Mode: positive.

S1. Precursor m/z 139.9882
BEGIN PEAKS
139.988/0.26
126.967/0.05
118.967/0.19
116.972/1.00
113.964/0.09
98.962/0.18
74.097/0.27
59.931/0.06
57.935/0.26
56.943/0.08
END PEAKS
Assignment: Likely inorganic or metal-containing ion. (p = 0.80). Retention 340 s.

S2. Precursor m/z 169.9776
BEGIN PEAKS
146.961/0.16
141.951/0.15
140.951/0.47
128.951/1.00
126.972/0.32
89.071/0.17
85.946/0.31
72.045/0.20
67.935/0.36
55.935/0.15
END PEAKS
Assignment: Likely inorganic or metal-containing ion. (p = 0.80). Retention 341 s.

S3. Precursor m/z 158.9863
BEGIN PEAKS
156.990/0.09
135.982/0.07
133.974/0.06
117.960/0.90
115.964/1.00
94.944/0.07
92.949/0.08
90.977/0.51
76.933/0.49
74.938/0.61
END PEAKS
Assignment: Likely inorganic or metal-containing ion. (p = 0.80). Retention 341 s.

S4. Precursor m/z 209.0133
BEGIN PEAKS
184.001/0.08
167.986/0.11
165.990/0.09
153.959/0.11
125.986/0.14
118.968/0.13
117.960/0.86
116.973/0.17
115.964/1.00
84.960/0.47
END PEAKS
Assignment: Likely inorganic or metal-containing ion. (p = 0.80). Retention 341 s.

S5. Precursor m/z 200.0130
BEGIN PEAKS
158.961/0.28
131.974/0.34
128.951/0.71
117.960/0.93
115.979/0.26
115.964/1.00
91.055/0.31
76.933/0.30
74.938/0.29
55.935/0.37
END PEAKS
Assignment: Likely inorganic or metal-containing ion. (p = 0.80). Retention 342 s.

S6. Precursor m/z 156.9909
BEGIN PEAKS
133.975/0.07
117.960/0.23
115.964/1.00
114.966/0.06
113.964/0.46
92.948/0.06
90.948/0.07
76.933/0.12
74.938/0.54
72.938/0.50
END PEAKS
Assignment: Likely inorganic or metal-containing ion. (p = 0.80). Retention 343 s.

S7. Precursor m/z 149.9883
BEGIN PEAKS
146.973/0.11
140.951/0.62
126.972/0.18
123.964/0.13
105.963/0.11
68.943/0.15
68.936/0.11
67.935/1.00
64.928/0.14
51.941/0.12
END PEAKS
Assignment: Likely inorganic or metal-containing ion. (p = 0.80). Retention 343 s.

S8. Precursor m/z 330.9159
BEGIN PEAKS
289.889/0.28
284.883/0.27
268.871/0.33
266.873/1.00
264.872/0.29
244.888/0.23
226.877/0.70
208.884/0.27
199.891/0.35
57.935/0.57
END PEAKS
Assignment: Likely inorganic or metal-containing ion. (p = 0.80). Retention 343 s.

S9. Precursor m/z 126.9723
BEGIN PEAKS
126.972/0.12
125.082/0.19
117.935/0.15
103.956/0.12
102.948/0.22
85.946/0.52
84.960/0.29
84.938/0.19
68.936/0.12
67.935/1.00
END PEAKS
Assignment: Likely chromium adduct ion: CrC2H5NO2+. (p = 0.69). Retention 343 s.

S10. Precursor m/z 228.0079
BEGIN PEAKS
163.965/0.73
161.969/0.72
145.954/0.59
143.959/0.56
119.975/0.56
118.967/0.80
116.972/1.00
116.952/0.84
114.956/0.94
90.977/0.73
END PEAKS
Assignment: Likely inorganic or metal-containing ion. (p = 0.80). Retention 346 s.

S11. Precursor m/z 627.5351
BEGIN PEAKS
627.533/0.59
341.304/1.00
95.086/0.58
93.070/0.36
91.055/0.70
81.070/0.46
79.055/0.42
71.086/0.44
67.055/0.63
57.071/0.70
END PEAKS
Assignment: Low-mass fragments fit 95.086 C7H11+, 93.070 C7H9+, 91.055 C7H7+, 81.070 C6H9+, 79.055 C6H7+, 71.086 C5H11+, 67.055 C5H7+. Retention 347 s.

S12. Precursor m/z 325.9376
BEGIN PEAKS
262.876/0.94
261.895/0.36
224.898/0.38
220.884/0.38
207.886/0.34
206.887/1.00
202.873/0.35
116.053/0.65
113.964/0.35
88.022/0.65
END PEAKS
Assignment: Likely inorganic or metal-containing ion. (p = 0.80). Retention 347 s.

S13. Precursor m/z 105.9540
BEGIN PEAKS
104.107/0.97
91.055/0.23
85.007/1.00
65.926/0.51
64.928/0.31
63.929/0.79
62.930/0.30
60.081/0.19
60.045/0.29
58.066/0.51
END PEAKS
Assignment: Likely inorganic or metal-containing ion. A better scan would help confirm this. (p = 0.76). Retention 347 s.

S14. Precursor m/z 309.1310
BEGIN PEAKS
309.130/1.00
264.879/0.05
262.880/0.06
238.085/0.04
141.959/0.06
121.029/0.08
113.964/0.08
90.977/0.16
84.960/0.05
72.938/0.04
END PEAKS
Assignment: No confident match or formula. Retention 347 s.

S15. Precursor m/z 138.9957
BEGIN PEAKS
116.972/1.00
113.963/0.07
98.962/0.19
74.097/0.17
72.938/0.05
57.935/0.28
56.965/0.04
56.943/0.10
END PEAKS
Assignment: Likely inorganic or metal-containing ion. (p = 0.80). Retention 349 s.

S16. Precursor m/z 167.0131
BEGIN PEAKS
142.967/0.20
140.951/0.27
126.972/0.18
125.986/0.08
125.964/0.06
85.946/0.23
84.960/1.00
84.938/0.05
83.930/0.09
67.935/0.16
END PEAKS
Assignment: Likely inorganic or metal-containing ion. (p = 0.80). Retention 349 s.

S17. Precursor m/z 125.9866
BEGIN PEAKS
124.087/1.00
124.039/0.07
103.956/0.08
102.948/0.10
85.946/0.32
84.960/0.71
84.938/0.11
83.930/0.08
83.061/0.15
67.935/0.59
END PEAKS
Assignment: Unknown. Retention 349 s.

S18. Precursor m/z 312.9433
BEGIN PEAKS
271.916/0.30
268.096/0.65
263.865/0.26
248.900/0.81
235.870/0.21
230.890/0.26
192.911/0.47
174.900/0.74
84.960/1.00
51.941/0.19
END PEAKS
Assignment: Likely inorganic or metal-containing ion. (p = 0.80). Retention 350 s.

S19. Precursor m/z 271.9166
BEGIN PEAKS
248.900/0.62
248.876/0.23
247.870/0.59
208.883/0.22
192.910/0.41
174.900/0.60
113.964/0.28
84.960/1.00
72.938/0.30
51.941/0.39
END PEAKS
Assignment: Likely inorganic or metal-containing ion. (p = 0.80). Retention 350 s.

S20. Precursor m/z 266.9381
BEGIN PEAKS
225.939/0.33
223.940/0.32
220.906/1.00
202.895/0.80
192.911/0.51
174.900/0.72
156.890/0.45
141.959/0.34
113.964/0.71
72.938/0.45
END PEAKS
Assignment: Likely inorganic or metal-containing ion. (p = 0.80). Retention 352 s.

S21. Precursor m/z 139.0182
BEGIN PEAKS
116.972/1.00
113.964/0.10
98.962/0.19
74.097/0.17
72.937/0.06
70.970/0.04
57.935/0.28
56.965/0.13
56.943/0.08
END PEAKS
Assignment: Likely inorganic or metal-containing ion. (p = 0.80). Retention 352 s.

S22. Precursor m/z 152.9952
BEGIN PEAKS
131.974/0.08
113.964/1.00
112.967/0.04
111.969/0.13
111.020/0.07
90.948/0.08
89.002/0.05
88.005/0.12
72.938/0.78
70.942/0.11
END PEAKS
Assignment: Likely inorganic or metal-containing ion. (p = 0.80). Retention 352 s.

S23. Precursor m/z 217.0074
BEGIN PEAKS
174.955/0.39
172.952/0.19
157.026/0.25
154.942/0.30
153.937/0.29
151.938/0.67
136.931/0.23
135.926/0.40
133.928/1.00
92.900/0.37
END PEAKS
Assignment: Likely inorganic or metal-containing ion. (p = 0.80). Retention 354 s.

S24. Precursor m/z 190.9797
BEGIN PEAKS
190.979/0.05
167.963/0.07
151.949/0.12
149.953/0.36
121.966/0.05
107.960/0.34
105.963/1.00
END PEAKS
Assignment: Likely inorganic or metal-containing ion. (p = 0.80). Retention 354 s.

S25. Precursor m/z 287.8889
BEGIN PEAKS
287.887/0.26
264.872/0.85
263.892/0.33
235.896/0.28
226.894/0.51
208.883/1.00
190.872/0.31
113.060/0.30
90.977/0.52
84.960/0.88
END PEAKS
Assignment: Likely inorganic or metal-containing ion. (p = 0.80). Retention 355 s.

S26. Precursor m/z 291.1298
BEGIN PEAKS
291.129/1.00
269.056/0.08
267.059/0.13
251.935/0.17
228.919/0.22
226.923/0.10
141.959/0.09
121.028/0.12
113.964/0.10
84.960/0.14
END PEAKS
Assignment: Unknown. Retention 355 s.

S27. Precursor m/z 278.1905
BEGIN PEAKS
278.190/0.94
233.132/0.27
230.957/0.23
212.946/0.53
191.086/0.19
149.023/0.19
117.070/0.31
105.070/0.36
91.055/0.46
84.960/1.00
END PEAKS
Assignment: Composition C20H24N+; not identified further. Retention 356 s.

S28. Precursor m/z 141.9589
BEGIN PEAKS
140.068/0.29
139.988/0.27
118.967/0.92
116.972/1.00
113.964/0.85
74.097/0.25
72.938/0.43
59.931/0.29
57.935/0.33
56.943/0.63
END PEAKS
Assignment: Likely inorganic or metal-containing ion. (p = 0.80). Retention 356 s.

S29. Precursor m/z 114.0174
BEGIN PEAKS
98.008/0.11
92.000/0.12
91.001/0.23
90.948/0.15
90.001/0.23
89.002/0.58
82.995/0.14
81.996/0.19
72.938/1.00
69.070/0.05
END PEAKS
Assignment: Likely inorganic or metal-containing ion. A better scan would help confirm this. (p = 0.77). Retention 356 s.

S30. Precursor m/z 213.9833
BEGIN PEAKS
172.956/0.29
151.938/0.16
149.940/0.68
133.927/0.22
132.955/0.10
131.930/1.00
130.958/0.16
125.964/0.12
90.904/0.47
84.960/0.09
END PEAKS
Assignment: Likely inorganic or metal-containing ion. (p = 0.80). Retention 357 s.

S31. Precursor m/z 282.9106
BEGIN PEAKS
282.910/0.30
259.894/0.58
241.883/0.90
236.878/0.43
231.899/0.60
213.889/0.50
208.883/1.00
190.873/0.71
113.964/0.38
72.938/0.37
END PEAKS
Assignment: Likely inorganic or metal-containing ion. (p = 0.80). Retention 357 s.

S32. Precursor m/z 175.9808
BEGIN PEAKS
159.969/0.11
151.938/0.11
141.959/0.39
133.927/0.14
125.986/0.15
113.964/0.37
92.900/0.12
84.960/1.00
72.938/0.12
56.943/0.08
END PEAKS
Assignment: Likely inorganic or metal-containing ion. (p = 0.80). Retention 357 s.

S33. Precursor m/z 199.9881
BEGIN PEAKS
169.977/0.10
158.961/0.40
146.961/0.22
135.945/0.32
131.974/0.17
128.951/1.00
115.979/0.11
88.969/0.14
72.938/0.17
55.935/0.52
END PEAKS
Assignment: Likely inorganic or metal-containing ion. (p = 0.80). Retention 358 s.

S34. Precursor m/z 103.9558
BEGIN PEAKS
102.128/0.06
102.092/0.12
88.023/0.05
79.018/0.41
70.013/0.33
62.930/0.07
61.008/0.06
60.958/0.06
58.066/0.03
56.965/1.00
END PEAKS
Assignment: No annotation. Retention 358 s.

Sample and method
Acquired on: Q Exactive Plus
Method: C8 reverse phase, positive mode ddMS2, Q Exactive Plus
Run type: standard
Project: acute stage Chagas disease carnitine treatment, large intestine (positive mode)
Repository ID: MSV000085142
